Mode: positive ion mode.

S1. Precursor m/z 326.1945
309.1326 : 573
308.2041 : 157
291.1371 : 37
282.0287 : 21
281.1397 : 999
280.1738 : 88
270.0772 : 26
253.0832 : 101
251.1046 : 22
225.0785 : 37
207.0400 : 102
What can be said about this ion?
Composition C17H28NO5+; not identified further. A better scan would help confirm this. Observed at 590 s.

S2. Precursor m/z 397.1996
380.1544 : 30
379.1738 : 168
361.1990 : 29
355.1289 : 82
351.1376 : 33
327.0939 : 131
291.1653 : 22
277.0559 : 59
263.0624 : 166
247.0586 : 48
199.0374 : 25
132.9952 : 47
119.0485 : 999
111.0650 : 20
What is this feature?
Candidate ion formulas, none certain: C24H29O5+ 0.22. Observed at 606 s.

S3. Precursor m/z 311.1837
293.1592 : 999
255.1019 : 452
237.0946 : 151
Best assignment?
Best ion formula, uncertain: C17H27O5+. This ion alone may not settle the call. Much of the strong signal is not assigned to this ion. Observed at 568 s.

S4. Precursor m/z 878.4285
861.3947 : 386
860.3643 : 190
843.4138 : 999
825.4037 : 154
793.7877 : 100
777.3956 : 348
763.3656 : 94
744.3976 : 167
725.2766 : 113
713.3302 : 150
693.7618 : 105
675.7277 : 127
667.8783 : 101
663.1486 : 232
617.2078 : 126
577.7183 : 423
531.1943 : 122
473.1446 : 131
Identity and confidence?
Best ion formula, uncertain: C48H64NO14+. This ion alone may not settle the call. Observed at 604 s.

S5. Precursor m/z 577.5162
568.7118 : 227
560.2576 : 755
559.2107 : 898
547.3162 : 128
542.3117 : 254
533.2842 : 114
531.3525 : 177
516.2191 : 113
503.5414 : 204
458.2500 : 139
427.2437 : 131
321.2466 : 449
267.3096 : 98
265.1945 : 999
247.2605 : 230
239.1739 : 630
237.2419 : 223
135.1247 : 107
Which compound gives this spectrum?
Best ion formula, uncertain: C37H69O4+. Observed at 587 s.

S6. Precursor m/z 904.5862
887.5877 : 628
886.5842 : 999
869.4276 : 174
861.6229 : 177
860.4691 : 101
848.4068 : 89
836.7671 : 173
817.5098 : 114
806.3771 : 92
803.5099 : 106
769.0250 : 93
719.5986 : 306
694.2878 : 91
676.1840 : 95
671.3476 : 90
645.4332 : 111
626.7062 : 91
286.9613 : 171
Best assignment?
Best ion formula, uncertain: C47H87NO13P+. A better scan would help confirm this. Observed at 621 s.

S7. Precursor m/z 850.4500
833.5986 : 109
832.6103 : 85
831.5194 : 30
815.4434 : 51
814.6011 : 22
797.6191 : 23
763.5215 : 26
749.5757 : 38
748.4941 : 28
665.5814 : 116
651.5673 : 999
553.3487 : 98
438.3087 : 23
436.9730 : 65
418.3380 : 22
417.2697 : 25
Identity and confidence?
Best ion formula, uncertain: C42H69NNaO15+. A better scan would help confirm this. Much of the strong signal is not assigned to this ion. Observed at 644 s.

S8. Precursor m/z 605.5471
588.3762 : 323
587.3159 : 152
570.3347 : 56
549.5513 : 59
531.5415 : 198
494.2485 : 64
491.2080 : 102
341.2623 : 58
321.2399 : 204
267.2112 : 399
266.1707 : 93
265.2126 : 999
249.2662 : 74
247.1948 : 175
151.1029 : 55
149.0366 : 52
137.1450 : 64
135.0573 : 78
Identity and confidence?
Composition C39H73O4+; not identified further. A better scan would help confirm this. Observed at 661 s.

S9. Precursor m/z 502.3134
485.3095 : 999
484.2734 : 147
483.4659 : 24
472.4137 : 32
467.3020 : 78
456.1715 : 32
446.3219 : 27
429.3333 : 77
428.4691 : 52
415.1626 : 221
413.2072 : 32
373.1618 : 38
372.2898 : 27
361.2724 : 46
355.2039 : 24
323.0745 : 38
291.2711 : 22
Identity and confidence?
Best ion formula, uncertain: C29H44NO6+. (p = 0.56). Observed at 665 s.
Peak assignments: 361.2724 C23H37O3+ | 485.3095 C29H43NO5+•

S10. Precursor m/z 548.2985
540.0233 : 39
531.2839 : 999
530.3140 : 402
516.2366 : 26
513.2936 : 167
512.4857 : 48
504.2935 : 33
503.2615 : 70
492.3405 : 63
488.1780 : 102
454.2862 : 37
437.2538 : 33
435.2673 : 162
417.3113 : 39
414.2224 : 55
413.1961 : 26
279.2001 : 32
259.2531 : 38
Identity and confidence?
Best ion formula, uncertain: C33H42NO6+. A better scan would help confirm this. Much of the strong signal is not assigned to this ion. Observed at 637 s.

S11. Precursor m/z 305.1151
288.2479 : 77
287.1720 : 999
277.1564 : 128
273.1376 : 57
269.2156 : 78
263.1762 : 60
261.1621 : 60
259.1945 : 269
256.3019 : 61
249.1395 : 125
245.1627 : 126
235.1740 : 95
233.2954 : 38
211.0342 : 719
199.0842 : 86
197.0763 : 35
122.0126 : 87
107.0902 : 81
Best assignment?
Composition C20H17O3+; not identified further. A better scan would help confirm this. Much of the strong signal is not assigned to this ion. Observed at 559 s.

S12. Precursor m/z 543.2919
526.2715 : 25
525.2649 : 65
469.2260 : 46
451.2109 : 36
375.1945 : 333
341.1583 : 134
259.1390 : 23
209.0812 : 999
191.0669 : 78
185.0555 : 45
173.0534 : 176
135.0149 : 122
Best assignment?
Best ion formula, uncertain: C31H43O8+. A better scan would help confirm this. Observed at 660 s.

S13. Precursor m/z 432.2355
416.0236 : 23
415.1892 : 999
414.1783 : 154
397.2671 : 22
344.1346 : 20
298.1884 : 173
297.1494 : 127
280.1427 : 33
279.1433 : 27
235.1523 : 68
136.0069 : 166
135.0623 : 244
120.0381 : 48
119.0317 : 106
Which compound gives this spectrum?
Best ion formula, uncertain: C24H34NO6+. A better scan would help confirm this. Much of the strong signal is not assigned to this ion. Observed at 600 s.

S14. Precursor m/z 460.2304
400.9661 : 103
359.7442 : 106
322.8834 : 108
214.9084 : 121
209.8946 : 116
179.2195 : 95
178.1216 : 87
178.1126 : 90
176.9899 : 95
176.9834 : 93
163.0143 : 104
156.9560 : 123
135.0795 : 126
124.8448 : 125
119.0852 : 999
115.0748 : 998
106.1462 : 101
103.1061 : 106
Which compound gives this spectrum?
Candidate ion formulas, none certain: C25H34NO7+ 0.27. Small ions: 135.0795 C9H11O+, 119.0852 C9H11+, 115.0748 C6H11O2+. Observed at 675 s.

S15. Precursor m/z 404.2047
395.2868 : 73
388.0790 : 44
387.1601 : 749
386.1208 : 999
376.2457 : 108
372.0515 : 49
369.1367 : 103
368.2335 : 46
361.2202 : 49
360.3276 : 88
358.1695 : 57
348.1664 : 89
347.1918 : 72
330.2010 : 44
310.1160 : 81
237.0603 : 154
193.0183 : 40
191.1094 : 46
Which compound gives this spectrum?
Best ion formula, uncertain: C22H30NO6+. A better scan would help confirm this. Much of the strong signal is not assigned to this ion. Observed at 573 s.

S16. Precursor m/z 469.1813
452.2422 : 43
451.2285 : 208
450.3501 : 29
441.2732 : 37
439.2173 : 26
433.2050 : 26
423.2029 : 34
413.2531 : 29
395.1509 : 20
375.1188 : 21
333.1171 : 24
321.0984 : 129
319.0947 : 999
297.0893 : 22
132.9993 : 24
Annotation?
Best ion formula, uncertain: C24H30NaO8+. A better scan would help confirm this. Observed at 616 s.

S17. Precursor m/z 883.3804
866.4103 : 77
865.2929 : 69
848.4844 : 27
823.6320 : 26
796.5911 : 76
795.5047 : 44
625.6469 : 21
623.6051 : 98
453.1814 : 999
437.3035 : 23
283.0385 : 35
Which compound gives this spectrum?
Best ion formula, uncertain: C48H49F2N10O5+. (p = 0.71). Observed at 672 s.

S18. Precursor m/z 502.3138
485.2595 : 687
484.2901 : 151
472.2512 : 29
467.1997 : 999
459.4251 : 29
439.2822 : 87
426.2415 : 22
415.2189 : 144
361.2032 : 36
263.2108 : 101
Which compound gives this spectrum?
Composition C29H44NO6+; not identified further. A better scan would help confirm this. Much of the strong signal is not assigned to this ion. Observed at 601 s.

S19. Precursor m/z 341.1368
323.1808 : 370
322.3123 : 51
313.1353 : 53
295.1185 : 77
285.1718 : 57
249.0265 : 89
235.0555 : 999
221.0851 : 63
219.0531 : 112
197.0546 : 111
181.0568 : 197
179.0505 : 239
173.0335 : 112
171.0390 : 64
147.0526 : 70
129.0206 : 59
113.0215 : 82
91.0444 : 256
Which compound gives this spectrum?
Best ion formula, uncertain: C20H21O5+. A better scan would help confirm this. Much of the strong signal is not assigned to this ion. Observed at 618 s.

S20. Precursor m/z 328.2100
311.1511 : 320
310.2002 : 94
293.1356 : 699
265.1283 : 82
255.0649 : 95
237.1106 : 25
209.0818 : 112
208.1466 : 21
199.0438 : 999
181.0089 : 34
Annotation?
Composition C17H30NO5+; not identified further. A better scan would help confirm this. Much of the strong signal is not assigned to this ion. Observed at 609 s.

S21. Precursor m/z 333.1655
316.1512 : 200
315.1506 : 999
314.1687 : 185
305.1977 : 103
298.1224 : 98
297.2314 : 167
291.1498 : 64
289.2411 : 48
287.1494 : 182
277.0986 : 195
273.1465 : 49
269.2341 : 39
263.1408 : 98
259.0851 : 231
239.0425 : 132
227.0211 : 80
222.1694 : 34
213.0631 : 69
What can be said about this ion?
Best ion formula, uncertain: C17H26NaO5+. Much of the strong signal is not assigned to this ion. Observed at 570 s.

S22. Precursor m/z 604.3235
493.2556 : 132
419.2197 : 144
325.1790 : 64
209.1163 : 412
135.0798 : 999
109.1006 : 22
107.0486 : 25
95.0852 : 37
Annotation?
[M+NH4]+ of C36H42O7, probably CC(C)(c1ccc(O)cc1)c1ccc(OCC(O)COc2ccc(C(C)(C)c3ccc(OCC(O)CO)cc3)cc2)cc1. (p = 0.75). Observed at 673 s.
Structure candidates for C36H42O7 [M+NH4]+, most likely first: CC(C)(c1ccc(O)cc1)c1ccc(OCC(O)COc2ccc(C(C)(C)c3ccc(OCC(O)CO)cc3)cc2)cc1: 75% | CC(C)(c1ccc(OCC(O)CO)cc1)c1ccc(Oc2ccc(C(C)(C)c3ccc(OCC(O)CO)cc3)cc2)cc1: 4% | not listed: 21%
Peak assignments: 135.0798 C9H11O+ (piece *C(C)(C)c1ccc(O)cc1) | 209.1163 C12H17O3+ (piece *C(C)(C)c1ccc(OCC(O)CO)cc1) | 325.1790 C21H25O3+ | 419.2197 C27H31O4+ | 493.2556 C30H37O6+

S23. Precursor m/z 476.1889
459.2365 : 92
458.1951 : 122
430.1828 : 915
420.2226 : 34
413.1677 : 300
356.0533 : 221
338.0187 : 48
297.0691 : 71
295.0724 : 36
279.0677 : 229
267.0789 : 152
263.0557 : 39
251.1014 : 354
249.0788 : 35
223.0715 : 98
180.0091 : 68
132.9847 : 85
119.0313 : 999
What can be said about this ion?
Best ion formula, uncertain: C24H30NO9+. A better scan would help confirm this. Much of the strong signal is not assigned to this ion. Observed at 620 s.

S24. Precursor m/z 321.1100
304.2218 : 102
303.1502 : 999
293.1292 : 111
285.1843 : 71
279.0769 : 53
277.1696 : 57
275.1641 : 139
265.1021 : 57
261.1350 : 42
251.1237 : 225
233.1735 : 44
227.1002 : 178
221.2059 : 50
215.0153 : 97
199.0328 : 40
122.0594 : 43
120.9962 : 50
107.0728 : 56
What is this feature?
Composition C20H17O4+; not identified further. A better scan would help confirm this. Much of the strong signal is not assigned to this ion. Observed at 562 s.

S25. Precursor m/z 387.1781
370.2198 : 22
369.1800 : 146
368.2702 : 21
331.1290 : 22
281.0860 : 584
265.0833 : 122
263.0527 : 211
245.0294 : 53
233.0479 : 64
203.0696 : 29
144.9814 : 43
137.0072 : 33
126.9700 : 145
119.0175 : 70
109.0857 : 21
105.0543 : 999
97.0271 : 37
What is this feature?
Best ion formula, uncertain: C22H27O6+. A better scan would help confirm this. Observed at 569 s.

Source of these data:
Organism: Homo sapiens
MS platform: LTQ Orbitrap Velos
Preparation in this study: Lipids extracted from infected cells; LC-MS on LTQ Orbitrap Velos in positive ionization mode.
Dose: MOI 5
Strain: 2B4
Time: 48 h post-infection
Material: cells
Treatment: mock infection
Method: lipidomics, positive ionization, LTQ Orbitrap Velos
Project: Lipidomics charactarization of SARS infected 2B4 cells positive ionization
